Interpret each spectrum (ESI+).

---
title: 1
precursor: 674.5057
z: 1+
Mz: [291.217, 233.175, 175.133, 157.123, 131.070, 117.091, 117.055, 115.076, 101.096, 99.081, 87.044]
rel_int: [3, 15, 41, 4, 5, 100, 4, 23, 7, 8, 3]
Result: [M+NH4]+ of C33H68O12, probably PPG (11), CC(O)COC(C)COC(C)COC(C)COC(C)COC(C)COC(C)COC(C)COC(C)COC(C)COC(C)CO. Likely class: Organooxygen compounds. Retention 575 s.
Fragment ions: 99.081 C6H11O+ | 101.096 C6H13O+ | 115.076 C6H11O2+ | 117.055 C5H9O3+ | 117.091 C6H13O2+ | 131.070 C6H11O3+ | 157.123 C9H17O2+ | 175.133 C9H19O3+ | 233.175 C12H25O4+
Chance of each structure for C33H68O12 [M+NH4]+: 0.71 PPG (11), CC(O)COC(C)COC(C)COC(C)COC(C)COC(C)COC(C)COC(C)COC(C)COC(C)COC(C)CO | 0.29 something else

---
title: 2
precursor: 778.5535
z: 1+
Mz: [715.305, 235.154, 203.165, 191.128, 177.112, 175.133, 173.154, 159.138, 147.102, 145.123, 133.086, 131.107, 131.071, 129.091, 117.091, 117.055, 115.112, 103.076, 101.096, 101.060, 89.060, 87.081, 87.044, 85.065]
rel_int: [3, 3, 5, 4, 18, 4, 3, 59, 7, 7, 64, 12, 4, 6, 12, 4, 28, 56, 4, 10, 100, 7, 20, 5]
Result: Small ions: 159.138 C9H19O2+, 147.102 C7H15O3+, 145.123 C8H17O2+, 131.107 C7H15O2+, 129.091 C7H13O2+, 117.091 C6H13O2+, 115.112 C7H15O+, 103.076 C5H11O2+, 101.060 C5H9O2+, 89.060 C4H9O2+, 87.081 C5H11O+, 87.044 C4H7O2+. Commonly read as 89.060 (polyethylene glycol unit), though other structures fit. Retention 556 s.

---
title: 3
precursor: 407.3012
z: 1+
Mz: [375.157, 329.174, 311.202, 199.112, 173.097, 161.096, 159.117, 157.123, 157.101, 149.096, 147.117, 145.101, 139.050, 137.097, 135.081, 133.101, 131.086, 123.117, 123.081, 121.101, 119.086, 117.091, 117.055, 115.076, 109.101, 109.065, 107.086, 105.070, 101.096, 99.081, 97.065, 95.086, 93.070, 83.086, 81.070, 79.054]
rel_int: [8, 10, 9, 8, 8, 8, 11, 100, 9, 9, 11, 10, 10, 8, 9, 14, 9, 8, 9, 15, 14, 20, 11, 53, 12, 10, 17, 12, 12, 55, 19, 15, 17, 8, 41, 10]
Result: Likely formula C21H42O7 ([M+H]+, ion C21H43O7+). Retention 552 s.
Fragment ions: 79.054 C6H7+ | 81.070 C6H9+ | 83.086 C6H11+ | 93.070 C7H9+ | 95.086 C7H11+ | 97.065 C6H9O+ | 99.081 C6H11O+ | 101.096 C6H13O+ | 105.070 C8H9+ | 107.086 C8H11+ | 109.065 C7H9O+ | 109.101 C8H13+ | 115.076 C6H11O2+ | 117.055 C5H9O3+ | 117.091 C6H13O2+ | 119.086 C9H11+ | 121.101 C9H13+ | 123.081 C8H11O+ | 123.117 C9H15+ | 131.086 C10H11+ | 135.081 C9H11O+ | 137.097 C9H13O+ | 145.101 C11H13+ | 147.117 C11H15+ | 149.096 C10H13O+ | 157.101 C12H13+ | 157.123 C9H17O2+ | 159.117 C12H15+ | 161.096 C11H13O+ | 173.097 C12H13O+ | 199.112 C14H15O+
Chance of each structure for C21H42O7 [M+H]+: 0.46 C=CCOCC(C)OCC(C)OCC(C)OCC(C)OCC(C)OCC(C)O | 0.54 something else

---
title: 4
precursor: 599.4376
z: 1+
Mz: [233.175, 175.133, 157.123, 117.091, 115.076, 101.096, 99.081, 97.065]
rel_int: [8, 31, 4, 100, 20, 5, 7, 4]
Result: Tentatively PPG (10), CC(O)COC(C)COC(C)COC(C)COC(C)COC(C)COC(C)COC(C)COC(C)COC(C)CO (C30H62O11, [M+H]+). Likely class: Organooxygen compounds. Retention 544 s.
Fragment ions: 99.081 C6H11O+ | 101.096 C6H13O+ | 115.076 C6H11O2+ | 117.091 C6H13O2+ | 175.133 C9H19O3+ | 233.175 C12H25O4+
Chance of each structure for C30H62O11 [M+H]+: 0.51 PPG (10), CC(O)COC(C)COC(C)COC(C)COC(C)COC(C)COC(C)COC(C)COC(C)COC(C)CO | 0.09 CC(O)COC(C)COC(C)COC(C)COC(C)COCC(C)OCC(C)OCC(C)OCC(C)OCC(C)O | 0.40 something else

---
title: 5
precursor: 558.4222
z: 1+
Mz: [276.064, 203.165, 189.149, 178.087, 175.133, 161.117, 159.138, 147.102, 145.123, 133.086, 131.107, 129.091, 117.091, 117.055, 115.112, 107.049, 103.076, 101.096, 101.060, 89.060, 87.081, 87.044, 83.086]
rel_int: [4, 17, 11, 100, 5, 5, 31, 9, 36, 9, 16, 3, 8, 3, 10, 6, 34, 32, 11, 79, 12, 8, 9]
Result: The ion is C27H60NO10+. Likely class: Organooxygen compounds. This scan alone may not settle the call. Retention 555 s.
Fragment ions: 83.086 C6H11+ | 87.044 C4H7O2+ | 87.081 C5H11O+ | 89.060 C4H9O2+ | 101.060 C5H9O2+ | 101.096 C6H13O+ | 103.076 C5H11O2+ | 107.049 C7H7O+ | 115.112 C7H15O+ | 117.091 C6H13O2+ | 131.107 C7H15O2+ | 145.123 C8H17O2+ | 147.102 C7H15O3+ | 159.138 C9H19O2+ | 161.117 C8H17O3+ | 175.133 C9H19O3+ | 178.087 C10H12NO2+ | 189.149 C10H21O3+ | 203.165 C11H23O3+

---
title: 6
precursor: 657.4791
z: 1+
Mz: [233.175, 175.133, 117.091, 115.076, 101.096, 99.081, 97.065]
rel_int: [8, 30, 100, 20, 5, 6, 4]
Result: [M+H]+ of C33H68O12, probably PPG (11), CC(O)COC(C)COC(C)COC(C)COC(C)COC(C)COC(C)COC(C)COC(C)COC(C)COC(C)CO. Likely class: Organooxygen compounds. Retention 570 s.
Fragment ions: 99.081 C6H11O+ | 101.096 C6H13O+ | 115.076 C6H11O2+ | 117.091 C6H13O2+ | 175.133 C9H19O3+ | 233.175 C12H25O4+
Chance of each structure for C33H68O12 [M+H]+: 0.89 PPG (11), CC(O)COC(C)COC(C)COC(C)COC(C)COC(C)COC(C)COC(C)COC(C)COC(C)COC(C)CO | 0.11 something else

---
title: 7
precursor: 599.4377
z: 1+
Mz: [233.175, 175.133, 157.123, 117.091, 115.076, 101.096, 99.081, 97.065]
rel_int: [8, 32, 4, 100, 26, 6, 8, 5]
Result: Tentatively PPG (10), CC(O)COC(C)COC(C)COC(C)COC(C)COC(C)COC(C)COC(C)COC(C)COC(C)CO (C30H62O11, [M+H]+). Likely class: Organooxygen compounds. Retention 550 s.
Fragment ions: 97.065 C6H9O+ | 99.081 C6H11O+ | 101.096 C6H13O+ | 115.076 C6H11O2+ | 117.091 C6H13O2+ | 175.133 C9H19O3+ | 233.175 C12H25O4+
Chance of each structure for C30H62O11 [M+H]+: 0.51 PPG (10), CC(O)COC(C)COC(C)COC(C)COC(C)COC(C)COC(C)COC(C)COC(C)COC(C)CO | 0.09 CC(O)COC(C)COC(C)COC(C)COC(C)COCC(C)OCC(C)OCC(C)OCC(C)OCC(C)O | 0.40 something else

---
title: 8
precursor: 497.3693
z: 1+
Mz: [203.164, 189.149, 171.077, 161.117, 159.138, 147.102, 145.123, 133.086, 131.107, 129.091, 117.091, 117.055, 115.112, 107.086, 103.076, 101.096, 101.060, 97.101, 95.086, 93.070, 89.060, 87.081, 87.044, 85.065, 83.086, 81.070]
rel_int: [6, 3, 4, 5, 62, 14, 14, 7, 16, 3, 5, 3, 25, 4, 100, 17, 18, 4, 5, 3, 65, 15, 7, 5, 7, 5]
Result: Best ion formula, uncertain: C25H53O9+. Retention 561 s.
Fragment ions: 81.070 C6H9+ | 83.086 C6H11+ | 85.065 C5H9O+ | 87.044 C4H7O2+ | 87.081 C5H11O+ | 89.060 C4H9O2+ | 95.086 C7H11+ | 101.060 C5H9O2+ | 101.096 C6H13O+ | 103.076 C5H11O2+ | 115.112 C7H15O+ | 117.091 C6H13O2+ | 131.107 C7H15O2+ | 145.123 C8H17O2+ | 147.102 C7H15O3+ | 159.138 C9H19O2+ | 161.117 C8H17O3+ | 203.164 C11H23O3+

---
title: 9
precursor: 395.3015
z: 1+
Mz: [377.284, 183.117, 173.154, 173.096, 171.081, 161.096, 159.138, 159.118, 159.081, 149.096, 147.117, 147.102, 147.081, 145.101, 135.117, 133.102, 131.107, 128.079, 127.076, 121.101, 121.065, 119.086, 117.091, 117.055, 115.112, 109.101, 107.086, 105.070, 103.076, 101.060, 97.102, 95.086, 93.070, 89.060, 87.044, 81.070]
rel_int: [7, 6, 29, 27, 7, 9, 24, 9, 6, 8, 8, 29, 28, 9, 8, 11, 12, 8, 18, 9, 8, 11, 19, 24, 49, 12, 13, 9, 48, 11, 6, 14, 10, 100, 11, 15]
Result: Likely formula C20H42O7 ([M+H]+, ion C20H43O7+). Likely class: Organooxygen compounds. This scan alone may not settle the call. Retention 538 s.
Fragment ions: 81.070 C6H9+ | 87.044 C4H7O2+ | 89.060 C4H9O2+ | 93.070 C7H9+ | 95.086 C7H11+ | 97.102 C7H13+ | 101.060 C5H9O2+ | 103.076 C5H11O2+ | 105.070 C8H9+ | 107.086 C8H11+ | 109.101 C8H13+ | 115.112 C7H15O+ | 117.055 C5H9O3+ | 117.091 C6H13O2+ | 119.086 C9H11+ | 121.065 C8H9O+ | 121.101 C9H13+ | 127.076 C7H11O2+ | 131.107 C7H15O2+ | 135.117 C10H15+ | 145.101 C11H13+ | 147.081 C10H11O+ | 147.102 C7H15O3+ | 147.117 C11H15+ | 149.096 C10H13O+ | 159.081 C11H11O+ | 159.118 C12H15+ | 159.138 C9H19O2+ | 161.096 C11H13O+ | 173.096 C12H13O+ | 173.154 C10H21O2+ | 183.117 C14H15+

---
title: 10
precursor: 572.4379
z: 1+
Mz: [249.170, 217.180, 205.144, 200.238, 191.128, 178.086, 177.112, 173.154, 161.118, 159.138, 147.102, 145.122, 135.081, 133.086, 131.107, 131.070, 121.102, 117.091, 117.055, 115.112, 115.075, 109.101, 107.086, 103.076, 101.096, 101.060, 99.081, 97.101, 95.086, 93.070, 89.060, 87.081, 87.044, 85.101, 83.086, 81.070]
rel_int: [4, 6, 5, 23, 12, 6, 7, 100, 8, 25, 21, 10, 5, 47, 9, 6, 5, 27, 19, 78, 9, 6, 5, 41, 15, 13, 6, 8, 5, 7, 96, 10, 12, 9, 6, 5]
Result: Best ion formula, uncertain: C28H62NO10+. Retention 591 s.
Fragment ions: 81.070 C6H9+ | 83.086 C6H11+ | 85.101 C6H13+ | 87.044 C4H7O2+ | 87.081 C5H11O+ | 89.060 C4H9O2+ | 93.070 C7H9+ | 95.086 C7H11+ | 97.101 C7H13+ | 99.081 C6H11O+ | 101.060 C5H9O2+ | 101.096 C6H13O+ | 103.076 C5H11O2+ | 107.086 C8H11+ | 109.101 C8H13+ | 115.075 C6H11O2+ | 115.112 C7H15O+ | 117.055 C5H9O3+ | 117.091 C6H13O2+ | 121.102 C9H13+ | 131.070 C6H11O3+ | 131.107 C7H15O2+ | 135.081 C9H11O+ | 145.122 C8H17O2+ | 147.102 C7H15O3+ | 159.138 C9H19O2+ | 161.118 C8H17O3+ | 173.154 C10H21O2+ | 177.112 C8H17O4+ | 178.086 C10H12NO2+ | 191.128 C9H19O4+ | 200.238 C13H30N+ | 205.144 C10H21O4+ | 217.180 C12H25O3+ | 249.170 C12H25O5+

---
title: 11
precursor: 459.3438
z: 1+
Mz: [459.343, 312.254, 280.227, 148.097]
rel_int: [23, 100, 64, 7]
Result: Best ion formula, uncertain: C24H47N2O6+. Retention 592 s.
Fragment ions: 148.097 C6H14NO3+ | 280.227 C17H30NO2+ | 312.254 C18H34NO3+ | 459.343 C24H47N2O6+ (precursor)

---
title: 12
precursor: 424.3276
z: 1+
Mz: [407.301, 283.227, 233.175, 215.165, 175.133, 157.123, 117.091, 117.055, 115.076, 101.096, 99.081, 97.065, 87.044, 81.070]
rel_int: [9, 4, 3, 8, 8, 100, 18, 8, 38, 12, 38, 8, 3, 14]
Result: Tentatively C=CCOCC(C)OCC(C)OCC(C)OCC(C)OCC(C)OCC(C)O (C21H42O7, [M+NH4]+). Retention 545 s.
Fragment ions: 81.070 C6H9+ | 97.065 C6H9O+ | 99.081 C6H11O+ | 101.096 C6H13O+ | 115.076 C6H11O2+ | 117.055 C5H9O3+ | 117.091 C6H13O2+ | 157.123 C9H17O2+ | 175.133 C9H19O3+ | 215.165 C12H23O3+ | 407.301 C21H43O7+ (loss of NH3)
Chance of each structure for C21H42O7 [M+NH4]+: 0.62 C=CCOCC(C)OCC(C)OCC(C)OCC(C)OCC(C)OCC(C)O | 0.38 something else

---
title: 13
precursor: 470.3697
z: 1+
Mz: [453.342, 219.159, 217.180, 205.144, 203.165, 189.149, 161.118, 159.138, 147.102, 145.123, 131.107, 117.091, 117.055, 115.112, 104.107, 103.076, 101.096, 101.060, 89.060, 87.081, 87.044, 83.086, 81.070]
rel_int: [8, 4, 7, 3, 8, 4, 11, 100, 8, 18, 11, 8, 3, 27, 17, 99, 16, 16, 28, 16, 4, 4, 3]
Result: Likely formula C23H48O8 ([M+NH4]+, ion C23H52NO8+). Likely class: Organooxygen compounds. Retention 565 s.
Fragment ions: 83.086 C6H11+ | 87.081 C5H11O+ | 89.060 C4H9O2+ | 101.060 C5H9O2+ | 101.096 C6H13O+ | 103.076 C5H11O2+ | 115.112 C7H15O+ | 117.091 C6H13O2+ | 131.107 C7H15O2+ | 145.123 C8H17O2+ | 147.102 C7H15O3+ | 159.138 C9H19O2+ | 161.118 C8H17O3+ | 203.165 C11H23O3+ | 217.180 C12H25O3+ | 453.342 C23H49O8+ (loss of NH3)

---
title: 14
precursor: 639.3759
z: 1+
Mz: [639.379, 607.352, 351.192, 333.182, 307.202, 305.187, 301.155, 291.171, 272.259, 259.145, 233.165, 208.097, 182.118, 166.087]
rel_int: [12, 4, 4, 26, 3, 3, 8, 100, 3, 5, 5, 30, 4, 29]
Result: Small ions: 166.087 C9H12NO2+. Candidate ion formulas, none certain: C35H51N4O7+ (98% of fragment height). Retention 571 s.

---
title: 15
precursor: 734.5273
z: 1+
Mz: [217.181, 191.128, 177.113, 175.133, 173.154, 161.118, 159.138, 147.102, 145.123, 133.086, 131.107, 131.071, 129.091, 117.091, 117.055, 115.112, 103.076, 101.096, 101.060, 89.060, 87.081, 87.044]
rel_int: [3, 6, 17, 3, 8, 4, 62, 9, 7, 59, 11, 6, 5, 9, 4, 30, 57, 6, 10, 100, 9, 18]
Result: Best ion formula, uncertain: C35H76NO14+. This scan alone may not settle the call. Retention 558 s.
Fragment ions: 87.044 C4H7O2+ | 87.081 C5H11O+ | 89.060 C4H9O2+ | 101.060 C5H9O2+ | 101.096 C6H13O+ | 103.076 C5H11O2+ | 115.112 C7H15O+ | 117.091 C6H13O2+ | 129.091 C7H13O2+ | 131.071 C6H11O3+ | 131.107 C7H15O2+ | 145.123 C8H17O2+ | 147.102 C7H15O3+ | 159.138 C9H19O2+ | 173.154 C10H21O2+ | 177.113 C8H17O4+ | 191.128 C9H19O4+

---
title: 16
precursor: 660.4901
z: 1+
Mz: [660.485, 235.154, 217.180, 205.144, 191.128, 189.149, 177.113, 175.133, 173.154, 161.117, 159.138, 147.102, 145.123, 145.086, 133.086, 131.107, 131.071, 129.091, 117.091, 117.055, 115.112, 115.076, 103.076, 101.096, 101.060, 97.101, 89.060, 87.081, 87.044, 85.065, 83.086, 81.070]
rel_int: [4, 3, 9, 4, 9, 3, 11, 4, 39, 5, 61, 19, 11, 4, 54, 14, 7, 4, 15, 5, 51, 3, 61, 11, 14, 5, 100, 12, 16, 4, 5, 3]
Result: Tentatively CCCCCCCCOCCCCOCCOCCOCCOCCOCCOCCOCCOCCOCCOCCO or a related isomer (C32H66O12, [M+NH4]+). Likely class: Organooxygen compounds. Retention 584 s.
Fragment ions: 83.086 C6H11+ | 87.044 C4H7O2+ | 87.081 C5H11O+ | 89.060 C4H9O2+ | 97.101 C7H13+ | 101.060 C5H9O2+ | 101.096 C6H13O+ | 103.076 C5H11O2+ | 115.112 C7H15O+ | 117.055 C5H9O3+ | 117.091 C6H13O2+ | 129.091 C7H13O2+ | 131.071 C6H11O3+ | 131.107 C7H15O2+ | 145.086 C7H13O3+ | 145.123 C8H17O2+ | 147.102 C7H15O3+ | 159.138 C9H19O2+ | 161.117 C8H17O3+ | 173.154 C10H21O2+ | 177.113 C8H17O4+ | 191.128 C9H19O4+ | 217.180 C12H25O3+ | 660.485 C32H70NO12+ (precursor)

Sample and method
Source given for the study: environmental samples
Mass spectrometer: Q Exactive
Study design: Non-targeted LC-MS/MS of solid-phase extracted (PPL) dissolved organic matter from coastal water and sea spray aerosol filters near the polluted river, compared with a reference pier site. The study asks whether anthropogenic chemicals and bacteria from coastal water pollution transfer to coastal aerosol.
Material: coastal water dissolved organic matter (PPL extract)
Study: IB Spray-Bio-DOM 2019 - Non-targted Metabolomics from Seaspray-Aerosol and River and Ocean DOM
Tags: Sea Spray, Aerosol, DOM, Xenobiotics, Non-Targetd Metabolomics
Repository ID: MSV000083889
